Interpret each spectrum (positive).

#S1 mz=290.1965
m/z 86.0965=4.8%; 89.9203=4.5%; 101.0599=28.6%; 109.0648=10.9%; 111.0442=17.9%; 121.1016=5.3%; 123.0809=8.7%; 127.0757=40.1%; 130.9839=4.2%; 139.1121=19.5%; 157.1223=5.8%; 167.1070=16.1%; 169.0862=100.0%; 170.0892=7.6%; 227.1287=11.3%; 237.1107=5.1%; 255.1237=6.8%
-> Best ion formula, uncertain: C14H28NO5+. tR 111 s.
Peak formulas, by exact mass: 101.0599 = C5H9O2+; 109.0648 = C7H9O+; 111.0442 = C6H7O2+; 121.1016 = C9H13+; 127.0757 = C7H11O2+; 139.1121 = C9H15O+; 157.1223 = C9H17O2+; 227.1287 = C12H19O4+ (C2H9NO lost)

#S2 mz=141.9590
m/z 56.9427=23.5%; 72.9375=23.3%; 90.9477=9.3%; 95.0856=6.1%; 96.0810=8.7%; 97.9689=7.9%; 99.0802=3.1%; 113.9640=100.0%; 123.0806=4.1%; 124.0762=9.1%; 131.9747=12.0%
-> Likely iron adduct ion: FeC3H4NO2+. tR 107 s.

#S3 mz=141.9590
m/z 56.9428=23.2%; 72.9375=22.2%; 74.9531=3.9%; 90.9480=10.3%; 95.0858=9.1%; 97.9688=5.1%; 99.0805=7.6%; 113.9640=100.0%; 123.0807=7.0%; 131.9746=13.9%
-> Likely iron adduct ion: FeC3H4NO2+. tR 118 s.

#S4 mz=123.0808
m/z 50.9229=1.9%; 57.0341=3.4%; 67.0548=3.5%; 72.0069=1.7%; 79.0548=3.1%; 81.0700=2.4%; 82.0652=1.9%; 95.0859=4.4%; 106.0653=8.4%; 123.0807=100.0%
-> The ion is C8H11O+. A better scan would help confirm this. tR 121 s.
Peak formulas, by exact mass: 57.0341 = C3H5O+ (C5H6 lost); 67.0548 = C5H7+ (C3H4O lost); 79.0548 = C6H7+ (C2H4O lost); 81.0700 = C6H9+ (C2H2O lost); 95.0859 = C7H11+ (CO lost)
Chance of each structure for C8H10O [M+H]+: 1-cyclopenta-2,4-dien-1-ylpropan-1-one, CCC(=O)C1C=CC=C1 (0.09); bicyclo[2.2.1]hept-5-ene-2-carbaldehyde, O=CC1CC2C=CC1C2 (0.07); not listed (0.84)

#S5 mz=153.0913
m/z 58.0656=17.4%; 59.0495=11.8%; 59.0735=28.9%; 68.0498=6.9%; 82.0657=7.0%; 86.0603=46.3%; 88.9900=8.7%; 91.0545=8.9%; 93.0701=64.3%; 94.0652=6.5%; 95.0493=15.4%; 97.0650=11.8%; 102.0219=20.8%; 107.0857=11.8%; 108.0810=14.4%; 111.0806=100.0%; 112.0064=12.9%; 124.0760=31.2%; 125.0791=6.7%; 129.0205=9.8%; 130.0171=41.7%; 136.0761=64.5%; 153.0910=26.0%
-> Likely formula C9H12O2 ([M+H]+, ion C9H13O2+). tR 110 s.

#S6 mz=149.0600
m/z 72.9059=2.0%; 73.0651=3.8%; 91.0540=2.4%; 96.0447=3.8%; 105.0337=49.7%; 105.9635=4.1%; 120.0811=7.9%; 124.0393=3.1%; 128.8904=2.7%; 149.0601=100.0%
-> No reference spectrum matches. Formula candidates: C9H9O2+ (48% of fragment height). Under C9H9O2+: fragments: 105.0337 C7H5O+, 91.0540 C7H7+. tR 115 s.

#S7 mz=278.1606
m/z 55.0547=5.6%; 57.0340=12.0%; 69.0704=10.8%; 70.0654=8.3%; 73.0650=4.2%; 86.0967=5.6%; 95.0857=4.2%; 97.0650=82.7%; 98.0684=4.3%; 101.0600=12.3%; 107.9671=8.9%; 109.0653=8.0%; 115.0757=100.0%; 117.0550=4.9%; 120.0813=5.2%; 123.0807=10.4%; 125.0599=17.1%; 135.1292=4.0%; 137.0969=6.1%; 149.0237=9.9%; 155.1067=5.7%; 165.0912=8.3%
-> Likely formula C12H20O6 ([M+NH4]+, ion C12H24NO6+). tR 113 s.
Peak formulas, by exact mass: 55.0547 = C4H7+; 57.0340 = C3H5O+; 69.0704 = C5H9+; 73.0650 = C4H9O+; 95.0857 = C7H11+; 97.0650 = C6H9O+; 101.0600 = C5H9O2+; 109.0653 = C7H9O+; 115.0757 = C6H11O2+; 117.0550 = C5H9O3+; 125.0599 = C7H9O2+; 137.0969 = C9H13O+; 149.0237 = C8H5O3+; 155.1067 = C9H15O2+; 165.0912 = C10H13O2+

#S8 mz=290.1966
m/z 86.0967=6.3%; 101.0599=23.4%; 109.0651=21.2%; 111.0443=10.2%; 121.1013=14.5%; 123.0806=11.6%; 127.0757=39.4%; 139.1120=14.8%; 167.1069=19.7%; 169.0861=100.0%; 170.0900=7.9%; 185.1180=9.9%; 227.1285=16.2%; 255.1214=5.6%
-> Best ion formula, uncertain: C14H28NO5+. tR 106 s.
Peak formulas, by exact mass: 101.0599 = C5H9O2+; 109.0651 = C7H9O+; 111.0443 = C6H7O2+; 121.1013 = C9H13+; 127.0757 = C7H11O2+; 139.1120 = C9H15O+; 185.1180 = C10H17O3+; 227.1285 = C12H19O4+ (C2H9NO lost)

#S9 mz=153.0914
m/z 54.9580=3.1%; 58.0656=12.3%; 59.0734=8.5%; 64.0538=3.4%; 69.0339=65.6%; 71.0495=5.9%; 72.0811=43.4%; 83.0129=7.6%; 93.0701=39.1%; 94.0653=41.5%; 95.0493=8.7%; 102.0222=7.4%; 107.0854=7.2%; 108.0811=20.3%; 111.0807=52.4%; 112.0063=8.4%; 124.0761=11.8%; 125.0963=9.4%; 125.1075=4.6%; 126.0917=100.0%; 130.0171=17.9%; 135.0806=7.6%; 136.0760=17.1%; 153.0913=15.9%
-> The ion is C9H13O2+. tR 119 s.

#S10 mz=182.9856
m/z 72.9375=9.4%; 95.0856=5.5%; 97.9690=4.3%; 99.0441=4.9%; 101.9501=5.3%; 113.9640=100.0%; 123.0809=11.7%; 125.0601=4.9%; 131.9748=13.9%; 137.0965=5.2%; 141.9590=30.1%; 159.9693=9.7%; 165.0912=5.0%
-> Likely inorganic or metal-containing ion. tR 102 s.

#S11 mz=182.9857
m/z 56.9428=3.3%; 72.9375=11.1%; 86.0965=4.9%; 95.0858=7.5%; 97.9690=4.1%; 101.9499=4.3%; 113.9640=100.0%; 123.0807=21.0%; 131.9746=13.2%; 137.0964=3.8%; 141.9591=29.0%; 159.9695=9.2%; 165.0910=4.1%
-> Likely inorganic or metal-containing ion. tR 113 s.

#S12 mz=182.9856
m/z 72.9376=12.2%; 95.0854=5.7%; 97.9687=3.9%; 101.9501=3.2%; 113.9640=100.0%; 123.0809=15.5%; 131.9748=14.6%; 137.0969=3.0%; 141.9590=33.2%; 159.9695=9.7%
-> Likely inorganic or metal-containing ion. tR 108 s.

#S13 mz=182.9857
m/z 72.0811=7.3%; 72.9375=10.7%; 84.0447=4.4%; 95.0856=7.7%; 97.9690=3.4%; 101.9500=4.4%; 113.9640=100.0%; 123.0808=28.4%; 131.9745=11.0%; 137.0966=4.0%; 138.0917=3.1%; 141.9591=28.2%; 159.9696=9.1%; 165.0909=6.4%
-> Likely inorganic or metal-containing ion. tR 118 s.

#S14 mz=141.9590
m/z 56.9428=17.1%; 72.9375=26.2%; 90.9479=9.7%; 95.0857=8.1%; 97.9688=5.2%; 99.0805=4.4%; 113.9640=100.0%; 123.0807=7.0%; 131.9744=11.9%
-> Likely iron adduct ion: FeC3H4NO2+. tR 112 s.

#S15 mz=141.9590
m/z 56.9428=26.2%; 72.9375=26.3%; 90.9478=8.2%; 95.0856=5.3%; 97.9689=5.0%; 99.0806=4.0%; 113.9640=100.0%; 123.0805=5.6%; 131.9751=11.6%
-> Likely inorganic or metal-containing ion. tR 102 s.

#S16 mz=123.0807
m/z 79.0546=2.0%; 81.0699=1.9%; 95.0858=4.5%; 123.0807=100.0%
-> Likely formula C8H10O ([M+H]+, ion C8H11O+). tR 114 s.
Peak formulas, by exact mass: 79.0546 = C6H7+ (C2H4O lost); 81.0699 = C6H9+ (C2H2O lost); 95.0858 = C7H11+ (CO lost)
Chance of each structure for C8H10O [M+H]+: 1-Phenylethanol, CC(O)c1ccccc1 (0.06); 2,6-Xylenol, Cc1cccc(C)c1O (0.03); 2-Phenylethanol, OCCc1ccccc1 (0.03); not listed (0.88)

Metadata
Sample origin: Homo sapiens
Acquired on: Q Exactive
Sample: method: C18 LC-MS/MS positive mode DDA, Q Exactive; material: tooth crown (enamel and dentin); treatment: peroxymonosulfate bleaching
Study: phase 3 300 human teeth samples
Keywords: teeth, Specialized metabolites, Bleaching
